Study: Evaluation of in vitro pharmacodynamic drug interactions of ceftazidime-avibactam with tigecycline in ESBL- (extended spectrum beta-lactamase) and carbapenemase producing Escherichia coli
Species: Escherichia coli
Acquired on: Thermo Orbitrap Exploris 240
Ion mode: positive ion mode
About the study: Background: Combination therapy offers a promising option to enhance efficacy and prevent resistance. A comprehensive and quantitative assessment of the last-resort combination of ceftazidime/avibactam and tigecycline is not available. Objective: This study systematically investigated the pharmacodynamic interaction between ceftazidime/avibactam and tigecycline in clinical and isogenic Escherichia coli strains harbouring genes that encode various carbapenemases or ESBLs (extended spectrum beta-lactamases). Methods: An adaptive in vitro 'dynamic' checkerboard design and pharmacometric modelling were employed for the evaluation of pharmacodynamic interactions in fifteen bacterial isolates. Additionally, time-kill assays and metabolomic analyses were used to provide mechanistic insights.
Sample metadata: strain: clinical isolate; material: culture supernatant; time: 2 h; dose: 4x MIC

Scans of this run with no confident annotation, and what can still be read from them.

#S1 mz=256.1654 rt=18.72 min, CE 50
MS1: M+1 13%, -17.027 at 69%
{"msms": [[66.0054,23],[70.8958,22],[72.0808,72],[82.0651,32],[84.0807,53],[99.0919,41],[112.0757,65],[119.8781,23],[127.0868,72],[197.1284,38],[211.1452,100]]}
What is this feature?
Peaks explained: 127.0868 C6H11N2O+, 112.0757 C6H10NO+, 72.0808 C4H10N+. The ion is C12H22N3O3+. Class: Carboxylic acids and derivatives. Estimated probability 0.99.

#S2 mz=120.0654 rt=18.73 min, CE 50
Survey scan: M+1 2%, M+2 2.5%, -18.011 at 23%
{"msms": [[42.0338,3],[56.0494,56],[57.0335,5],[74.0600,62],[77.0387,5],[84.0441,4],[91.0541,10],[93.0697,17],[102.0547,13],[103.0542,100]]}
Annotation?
The ion is C4H10NO3+. Class: Carboxylic acids and derivatives. Estimated probability 1.00.

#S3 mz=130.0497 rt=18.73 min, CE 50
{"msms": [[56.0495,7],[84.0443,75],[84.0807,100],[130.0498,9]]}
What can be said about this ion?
Main product ions: 84.0443 C4H6NO+, 56.0495 C3H6N+. The ion is C5H8NO3+. Much of the strong signal is not assigned to this ion. The spectrum may be mixed.

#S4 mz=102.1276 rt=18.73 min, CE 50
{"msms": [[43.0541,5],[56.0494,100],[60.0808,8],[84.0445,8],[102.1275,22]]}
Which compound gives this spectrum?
The ion is C6H16N+. The spectrum may be mixed.

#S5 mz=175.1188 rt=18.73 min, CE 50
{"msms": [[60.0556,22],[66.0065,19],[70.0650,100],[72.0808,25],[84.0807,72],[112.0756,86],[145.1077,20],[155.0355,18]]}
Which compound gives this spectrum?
Peaks explained: 84.0807 C5H10N+, 72.0808 C4H10N+, 70.0650 C4H8N+. Likely Arginine, NC(N)=NCCCC(N)C(=O)O (C6H14N4O2, [M+H]+). Class: Carboxylic acids and derivatives. Estimated probability 0.74. The spectrum may be mixed.
Candidates for C6H14N4O2 [M+H]+, with the chance of each: Arginine, NC(N)=NCCCC(N)C(=O)O, p=74% | none of these, p=26%

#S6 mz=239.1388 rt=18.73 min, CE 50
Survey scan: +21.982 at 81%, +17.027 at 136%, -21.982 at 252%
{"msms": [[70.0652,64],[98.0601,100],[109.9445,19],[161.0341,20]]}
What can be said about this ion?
Ion C12H19N2O3+, likely [M+H]+ of C12H18N2O3; structure open. Estimated probability 0.73.

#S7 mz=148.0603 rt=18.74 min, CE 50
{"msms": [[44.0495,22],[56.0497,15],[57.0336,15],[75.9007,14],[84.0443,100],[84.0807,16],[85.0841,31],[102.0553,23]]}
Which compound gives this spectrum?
Tentatively glutamic acid, NC(CCC(=O)O)C(=O)O (C5H9NO4, [M+H]+). Class: Carboxylic acids and derivatives. Estimated probability 0.60. The spectrum may be mixed.
Candidates for C5H9NO4 [M+H]+, with the chance of each: glutamic acid, NC(CCC(=O)O)C(=O)O, p=60% | none of these, p=40%

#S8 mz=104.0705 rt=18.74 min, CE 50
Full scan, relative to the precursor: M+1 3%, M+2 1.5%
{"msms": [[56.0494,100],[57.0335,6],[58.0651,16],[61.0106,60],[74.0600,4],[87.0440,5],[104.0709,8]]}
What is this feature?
Ion C4H10NO2+, likely [M+H]+ of C4H9NO2; structure open. Estimated probability 0.86.
Candidates for C4H9NO2 [M+H]+, with the chance of each: (3-aminooxetan-3-yl)methanol, NC1(CO)COC1, p=11% | none of these, p=89%

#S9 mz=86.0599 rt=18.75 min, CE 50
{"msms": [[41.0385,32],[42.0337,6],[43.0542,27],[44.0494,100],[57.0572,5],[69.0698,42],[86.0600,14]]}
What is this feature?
Assigned ions: 44.0494 C2H6N+, 43.0542 C3H7+, 42.0337 C2H4N+, 41.0385 C3H5+. Ion C4H8NO+, likely [M+H]+ of C4H7NO; structure open. Estimated probability 0.90. The spectrum may be mixed.
Candidates for C4H7NO [M+H]+, with the chance of each: pyrrolidin-3-one, O=C1CCNC1, p=10% | 2-methylazetidin-3-one, CC1NCC1=O, p=3% | none of these, p=87%

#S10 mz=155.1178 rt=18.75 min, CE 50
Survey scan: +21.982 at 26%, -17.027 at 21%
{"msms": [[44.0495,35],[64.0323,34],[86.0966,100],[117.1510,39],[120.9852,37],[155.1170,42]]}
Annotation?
Ion C8H15N2O+, likely [M+H]+ of C8H14N2O; structure open. Estimated probability 0.79.

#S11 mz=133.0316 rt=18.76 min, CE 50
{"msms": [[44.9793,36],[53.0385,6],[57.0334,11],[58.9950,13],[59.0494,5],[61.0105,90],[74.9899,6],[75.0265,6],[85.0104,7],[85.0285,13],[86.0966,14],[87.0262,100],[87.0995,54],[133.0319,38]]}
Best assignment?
Losses from the precursor: CH2O2 to 87.0262. Small ions: 85.0285 C4H5O2+, 57.0334 C3H5O+, 53.0385 C4H5+. The spectrum may be mixed.

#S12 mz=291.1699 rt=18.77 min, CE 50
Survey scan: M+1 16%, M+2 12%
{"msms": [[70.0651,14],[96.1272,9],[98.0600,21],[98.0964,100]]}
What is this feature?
Main product ions: 98.0964 C6H12N+, 98.0600 C5H8NO+, 70.0651 C4H8N+. [M+H]+ of C16H22N2O3; a weak lead is ethyl piperidinoacetylaminobenzoate, CCOC(=O)c1ccc(NC(=O)CN2CCCCC2)cc1 or something close to it. Class: Benzene and substituted derivatives. Estimated probability 0.52.
Candidates for C16H22N2O3 [M+H]+, with the chance of each: ethyl piperidinoacetylaminobenzoate, CCOC(=O)c1ccc(NC(=O)CN2CCCCC2)cc1, p=42% | CN1CCCCC1C(=O)NC(Cc1ccccc1)C(=O)O, p=5% | none of these, p=53%

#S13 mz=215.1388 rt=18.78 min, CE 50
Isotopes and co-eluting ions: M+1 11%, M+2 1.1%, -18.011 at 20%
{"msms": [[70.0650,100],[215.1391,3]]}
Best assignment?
[M+H]+ of C10H18N2O3; probably H-Pro-Val-OH, CC(C)C(NC(=O)C1CCCN1)C(=O)O or a near isomer. Class: Carboxylic acids and derivatives. Estimated probability 0.78.
Candidates for C10H18N2O3 [M+H]+, with the chance of each: H-Pro-Val-OH, CC(C)C(NC(=O)C1CCCN1)C(=O)O, p=78% | none of these, p=22%

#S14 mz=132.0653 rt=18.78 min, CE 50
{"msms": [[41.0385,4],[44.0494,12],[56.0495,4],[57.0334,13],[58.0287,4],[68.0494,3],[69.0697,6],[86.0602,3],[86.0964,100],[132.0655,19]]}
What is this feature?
The ion is C5H10NO3+. Much of the strong signal is not assigned to this ion. The spectrum may be mixed.

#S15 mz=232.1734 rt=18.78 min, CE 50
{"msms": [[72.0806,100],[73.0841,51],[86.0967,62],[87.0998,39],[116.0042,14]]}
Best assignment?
[M+H]+ of C11H22N2O3; a weak lead is ValylIsoleucine, CCC(C)C(NC(=O)C(N)C(C)C)C(=O)O or something close to it. Class: Carboxylic acids and derivatives. The selected precursor is its M+1 isotope peak. Estimated probability 0.51.

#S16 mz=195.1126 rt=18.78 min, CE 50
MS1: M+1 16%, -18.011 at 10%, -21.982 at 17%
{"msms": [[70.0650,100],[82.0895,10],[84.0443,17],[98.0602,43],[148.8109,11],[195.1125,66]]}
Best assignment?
Fragments: 98.0602 C5H8NO+, 84.0443 C4H6NO+, 70.0650 C4H8N+. Ion C10H15N2O2+, likely [M+H]+ of C10H14N2O2; structure open. Estimated probability 0.81.
Candidates for C10H14N2O2 [M+H]+, with the chance of each: O=C1C2CCCN2C(=O)C2CCCN12, p=40% | none of these, p=60%

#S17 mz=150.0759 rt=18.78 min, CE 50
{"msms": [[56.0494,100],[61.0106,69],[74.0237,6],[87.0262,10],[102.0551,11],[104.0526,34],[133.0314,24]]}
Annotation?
Ion C5H12NO4+, likely [M+H]+ of C5H11NO4; structure open. Much of the strong signal is not assigned to this ion. The spectrum may be mixed.

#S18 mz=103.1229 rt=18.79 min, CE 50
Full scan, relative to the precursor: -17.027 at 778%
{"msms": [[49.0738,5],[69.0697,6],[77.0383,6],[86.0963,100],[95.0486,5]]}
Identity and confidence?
Likely Cadaverine, NCCCCCN (C5H14N2, [M+H]+). Class: Organonitrogen compounds. Estimated probability 0.86.
Candidates for C5H14N2 [M+H]+, with the chance of each: Cadaverine, NCCCCCN, p=86% | none of these, p=14%

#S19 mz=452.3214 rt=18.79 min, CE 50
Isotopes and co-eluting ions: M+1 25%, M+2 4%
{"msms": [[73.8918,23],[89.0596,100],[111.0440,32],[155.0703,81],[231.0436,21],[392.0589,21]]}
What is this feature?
Assigned ions: 155.0703 C8H11O3+, 111.0440 C6H7O2+, 89.0596 C4H9O2+. [M+NH4]+ of C22H42O8; probably Bis[2-(2-butoxyethoxy)ethyl] hexandioate, CCCCOCCOCCOC(=O)CCCCC(=O)OCCOCCOCCCC or a near isomer. Estimated probability 0.84.
Candidates for C22H42O8 [M+NH4]+, with the chance of each: Bis[2-(2-butoxyethoxy)ethyl] hexandioate, CCCCOCCOCCOC(=O)CCCCC(=O)OCCOCCOCCCC, p=48% | bis[2-[2-(2-methylpropoxy)ethoxy]ethyl] hexanedioate, CC(C)COCCOCCOC(=O)CCCCC(=O)OCCOCCOCC(C)C, p=4% | none of these, p=48%

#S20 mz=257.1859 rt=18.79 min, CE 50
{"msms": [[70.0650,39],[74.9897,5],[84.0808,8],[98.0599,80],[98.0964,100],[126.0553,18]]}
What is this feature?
Tentative composition C13H25N2O3+. Estimated probability 0.83. The spectrum may be mixed.

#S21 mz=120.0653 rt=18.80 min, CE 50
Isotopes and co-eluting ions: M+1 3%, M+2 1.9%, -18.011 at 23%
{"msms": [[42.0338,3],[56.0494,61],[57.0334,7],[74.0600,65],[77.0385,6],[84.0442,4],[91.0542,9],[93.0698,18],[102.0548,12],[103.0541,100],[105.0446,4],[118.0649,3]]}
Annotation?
The ion is C4H10NO3+. Class: Carboxylic acids and derivatives. Estimated probability 1.00.

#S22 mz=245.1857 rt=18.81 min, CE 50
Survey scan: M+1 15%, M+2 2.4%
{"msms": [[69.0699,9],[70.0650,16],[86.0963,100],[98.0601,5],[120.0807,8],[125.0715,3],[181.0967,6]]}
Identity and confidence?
Fragments: 86.0963 C5H12N+, 70.0650 C4H8N+, 69.0699 C5H9+. [M+H]+ of C12H24N2O3; a weak lead is H-Leu-Ile-OH, CCC(C)C(NC(=O)C(N)CC(C)C)C(=O)O or something close to it. Class: Carboxylic acids and derivatives. Estimated probability 0.57.

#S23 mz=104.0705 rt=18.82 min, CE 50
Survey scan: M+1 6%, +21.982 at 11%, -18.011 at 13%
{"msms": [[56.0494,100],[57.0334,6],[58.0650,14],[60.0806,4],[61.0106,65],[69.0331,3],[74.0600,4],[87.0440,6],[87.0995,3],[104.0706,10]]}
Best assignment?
Ion C4H10NO2+, likely [M+H]+ of C4H9NO2; structure open. Estimated probability 0.86.
Candidates for C4H9NO2 [M+H]+, with the chance of each: (3-aminooxetan-3-yl)methanol, NC1(CO)COC1, p=11% | none of these, p=89%

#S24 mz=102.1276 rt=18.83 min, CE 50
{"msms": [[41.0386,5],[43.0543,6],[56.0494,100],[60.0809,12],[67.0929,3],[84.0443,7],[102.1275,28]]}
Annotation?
Ion C6H16N+, likely [M+H]+ of C6H15N; structure open. The spectrum may be mixed.

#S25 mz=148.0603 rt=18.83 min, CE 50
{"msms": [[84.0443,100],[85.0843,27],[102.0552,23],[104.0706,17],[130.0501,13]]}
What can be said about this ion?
Ion C5H10NO4+, likely [M+H]+ of C5H9NO4; structure open. Class: Carboxylic acids and derivatives. Estimated probability 0.89. The spectrum may be mixed.
Candidates for C5H9NO4 [M+H]+, with the chance of each: glutamic acid, NC(CCC(=O)O)C(=O)O, p=43% | 4-Hydroxyglutamate semialdehyde, NC(CC(O)C=O)C(=O)O, p=7% | 2-hydroxyglutaramic acid, NC(=O)CCC(O)C(=O)O, p=5% | none of these, p=45%

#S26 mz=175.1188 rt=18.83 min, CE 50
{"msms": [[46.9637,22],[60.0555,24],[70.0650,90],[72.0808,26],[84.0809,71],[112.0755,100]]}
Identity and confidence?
Fragment formulas: 84.0809 C5H10N+, 70.0650 C4H8N+. Likely Arginine, NC(N)=NCCCC(N)C(=O)O (C6H14N4O2, [M+H]+). Class: Carboxylic acids and derivatives. Estimated probability 0.75. The spectrum may be mixed.
Candidates for C6H14N4O2 [M+H]+, with the chance of each: Arginine, NC(N)=NCCCC(N)C(=O)O, p=75% | none of these, p=25%

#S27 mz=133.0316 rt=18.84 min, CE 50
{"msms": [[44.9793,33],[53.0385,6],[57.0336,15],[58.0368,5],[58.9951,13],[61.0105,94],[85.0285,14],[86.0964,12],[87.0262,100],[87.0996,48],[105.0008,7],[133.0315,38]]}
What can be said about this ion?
Losses from the precursor: CH2O2 to 87.0262. Small ions: 85.0285 C4H5O2+, 57.0336 C3H5O+, 53.0385 C4H5+. The spectrum may be mixed.

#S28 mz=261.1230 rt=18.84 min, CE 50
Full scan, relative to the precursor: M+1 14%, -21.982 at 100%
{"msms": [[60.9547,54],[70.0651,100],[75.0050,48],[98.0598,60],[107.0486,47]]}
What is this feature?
Ion C14H17N2O3+, likely [M+H]+ of C14H16N2O3; structure open. Estimated probability 0.76.
Candidates for C14H16N2O3 [M+H]+, with the chance of each: cyclo(tyrosyl-prolyl), O=C1NC(Cc2ccc(O)cc2)C(=O)N2CCCC12, p=48% | N-(3-acetylphenyl)-1-methyl-5-oxopyrrolidine-2-carboxamide, CC(=O)c1cccc(NC(=O)C2CCC(=O)N2C)c1, p=3% | none of these, p=49%

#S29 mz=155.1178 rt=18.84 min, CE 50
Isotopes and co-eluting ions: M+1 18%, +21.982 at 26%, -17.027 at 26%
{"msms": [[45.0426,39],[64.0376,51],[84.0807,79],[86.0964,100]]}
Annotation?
Fragment formulas: 86.0964 C5H12N+, 84.0807 C5H10N+. Ion C8H15N2O+, likely [M+H]+ of C8H14N2O; structure open. Estimated probability 0.72.
